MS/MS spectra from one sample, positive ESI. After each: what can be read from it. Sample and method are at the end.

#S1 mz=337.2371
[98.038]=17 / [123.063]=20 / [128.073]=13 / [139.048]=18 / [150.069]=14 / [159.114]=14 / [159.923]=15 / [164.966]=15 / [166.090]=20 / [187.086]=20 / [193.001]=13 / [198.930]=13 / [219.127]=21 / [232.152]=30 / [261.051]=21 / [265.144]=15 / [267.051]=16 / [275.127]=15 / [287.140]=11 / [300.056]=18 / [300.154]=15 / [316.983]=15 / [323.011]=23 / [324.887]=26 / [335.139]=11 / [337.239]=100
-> Best ion formula, uncertain: C20H33O4+. This scan alone may not settle the call. Retention 4.9 min.

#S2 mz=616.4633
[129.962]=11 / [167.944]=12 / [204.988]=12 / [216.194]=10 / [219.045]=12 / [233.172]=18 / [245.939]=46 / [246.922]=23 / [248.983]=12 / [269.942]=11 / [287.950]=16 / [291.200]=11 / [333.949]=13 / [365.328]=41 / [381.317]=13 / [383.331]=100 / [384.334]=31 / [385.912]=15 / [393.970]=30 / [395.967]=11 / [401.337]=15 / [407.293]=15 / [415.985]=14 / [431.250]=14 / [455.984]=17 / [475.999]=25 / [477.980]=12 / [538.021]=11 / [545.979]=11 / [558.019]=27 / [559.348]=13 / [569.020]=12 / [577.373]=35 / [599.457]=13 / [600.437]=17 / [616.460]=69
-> The ion is C30H66NO11+. This scan alone may not settle the call. Much of the strong signal is not assigned to this ion. Retention 4.9 min.

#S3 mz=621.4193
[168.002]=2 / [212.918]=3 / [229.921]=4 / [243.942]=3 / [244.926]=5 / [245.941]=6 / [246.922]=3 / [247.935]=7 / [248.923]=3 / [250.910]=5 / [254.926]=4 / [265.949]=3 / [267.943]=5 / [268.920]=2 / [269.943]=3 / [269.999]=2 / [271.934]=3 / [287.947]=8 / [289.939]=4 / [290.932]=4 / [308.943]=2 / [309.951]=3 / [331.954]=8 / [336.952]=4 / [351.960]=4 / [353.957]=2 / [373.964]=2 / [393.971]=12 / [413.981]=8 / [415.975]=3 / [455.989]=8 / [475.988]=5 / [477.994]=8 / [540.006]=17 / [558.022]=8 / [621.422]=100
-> The ion is C30H62NaO11+. Another ion of the same compound would help confirm this. Retention 4.8 min.

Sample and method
Organism: Homo sapiens
MS platform: impact
Sample metadata: clinical group: healthy; time: day 0; method: C18 reverse phase, ESI positive, Maxis Impact HD; extract: ethanol-water (9:1); material: feces
Study: Malawi Legume Study
